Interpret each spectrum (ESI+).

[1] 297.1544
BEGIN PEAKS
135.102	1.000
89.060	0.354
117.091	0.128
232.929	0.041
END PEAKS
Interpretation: Tentative composition C12H25O8+. Eluted at 43 s.
Peak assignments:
- 89.060: C4H9O2+
- 117.091: C6H13O2+
- 135.102: C6H15O3+

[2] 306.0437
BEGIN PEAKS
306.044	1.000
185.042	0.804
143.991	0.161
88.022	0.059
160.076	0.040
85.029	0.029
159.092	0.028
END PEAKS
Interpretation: Likely CN(C)C(=S)SC1OC(CO)C(O)C(O)C1O (C9H17NO5S2, [M+Na]+). Eluted at 44 s.
Peak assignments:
- 88.022: C3H6NS+
- 143.991: C3H7NNaS2+
- 306.044: precursor
Candidates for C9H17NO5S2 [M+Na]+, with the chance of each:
- CN(C)C(=S)SC1OC(CO)C(O)C(O)C1O: 75%
- none of these: 25%

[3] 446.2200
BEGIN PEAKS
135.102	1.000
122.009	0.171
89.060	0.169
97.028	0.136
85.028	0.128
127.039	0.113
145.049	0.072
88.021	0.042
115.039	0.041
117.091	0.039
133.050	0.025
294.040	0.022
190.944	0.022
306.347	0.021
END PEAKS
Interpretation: Small ions: 145.049 C6H9O4+, 135.102 C6H15O3+, 127.039 C6H7O3+, 97.028 C5H5O2+, 89.060 C4H9O2+, 85.028 C4H5O2+. Candidate ion formulas, none certain: C21H36NO7S+ 0.18. Eluted at 46 s.

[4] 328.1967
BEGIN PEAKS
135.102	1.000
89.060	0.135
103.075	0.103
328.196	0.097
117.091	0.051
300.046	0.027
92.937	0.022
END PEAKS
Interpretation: Candidate ion formulas, none certain: C13H30NO8+ 0.78. If right, neutral C13H26O8, [M+NH4]+. If C13H30NO8+: fragment formulas: 135.102 C6H15O3+, 117.091 C6H13O2+, 103.075 C5H11O2+, 89.060 C4H9O2+. Eluted at 46 s.

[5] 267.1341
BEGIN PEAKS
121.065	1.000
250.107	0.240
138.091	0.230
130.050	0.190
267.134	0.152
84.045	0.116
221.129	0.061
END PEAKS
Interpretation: Likely gamma-glutamyltyramine, NC(CCC(=O)NCCc1ccc(O)cc1)C(=O)O (C13H18N2O4, [M+H]+). Eluted at 48 s.
Peak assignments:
- 84.045: C4H6NO+
- 121.065: C8H9O+ (*CCc1ccc(O)cc1)
- 130.050: C5H8NO3+ (*C(=O)CCC(N)C(=O)O)
- 138.091: C8H12NO+ (*NCCc1ccc(O)cc1)
- 221.129: C12H17N2O2+ (CH2O2 lost)
- 250.107: C13H16NO4+ (NH3 lost)
- 267.134: precursor
Candidates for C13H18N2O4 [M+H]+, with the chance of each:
- gamma-glutamyltyramine, NC(CCC(=O)NCCc1ccc(O)cc1)C(=O)O: 72%
- NC(=O)CCC(NCCc1ccc(O)cc1)C(=O)O: 3%
- none of these: 25%

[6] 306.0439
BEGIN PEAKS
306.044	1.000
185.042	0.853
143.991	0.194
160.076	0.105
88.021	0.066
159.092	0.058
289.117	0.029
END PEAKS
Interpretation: Likely CN(C)C(=S)SC1OC(CO)C(O)C(O)C1O (C9H17NO5S2, [M+Na]+). Eluted at 50 s.
Peak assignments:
- 88.021: C3H6NS+
- 143.991: C3H7NNaS2+
- 306.044: precursor
Candidates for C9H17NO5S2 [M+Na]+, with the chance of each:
- CN(C)C(=S)SC1OC(CO)C(O)C(O)C1O: 75%
- none of these: 25%

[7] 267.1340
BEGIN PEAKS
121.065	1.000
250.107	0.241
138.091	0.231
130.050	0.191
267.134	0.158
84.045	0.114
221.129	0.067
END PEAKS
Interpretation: Likely gamma-glutamyltyramine, NC(CCC(=O)NCCc1ccc(O)cc1)C(=O)O (C13H18N2O4, [M+H]+). Class: Carboxylic acids and derivatives. Eluted at 53 s.
Peak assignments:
- 84.045: C4H6NO+
- 121.065: C8H9O+ (*CCc1ccc(O)cc1)
- 130.050: C5H8NO3+ (*C(=O)CCC(N)C(=O)O)
- 138.091: C8H12NO+ (*NCCc1ccc(O)cc1)
- 221.129: C12H17N2O2+ (CH2O2 lost)
- 250.107: C13H16NO4+ (NH3 lost)
- 267.134: precursor
Candidates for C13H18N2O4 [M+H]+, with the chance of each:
- gamma-glutamyltyramine, NC(CCC(=O)NCCc1ccc(O)cc1)C(=O)O: 72%
- NC(=O)CCC(NCCc1ccc(O)cc1)C(=O)O: 3%
- none of these: 25%

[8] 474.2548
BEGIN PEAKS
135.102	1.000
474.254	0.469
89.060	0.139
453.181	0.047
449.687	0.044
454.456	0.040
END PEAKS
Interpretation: Candidate ion formulas, none certain: C19H40NO12+ 0.63. If C19H40NO12+: main product ions: 135.102 C6H15O3+, 89.060 C4H9O2+. Eluted at 53 s.

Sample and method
Source: Cucumis melo
Mass spectrometer: Q Exactive
Material: root, end section
Time: 5 days
Treatment: Bacillus velezensis FZB42
Study: bacterized roots
Repository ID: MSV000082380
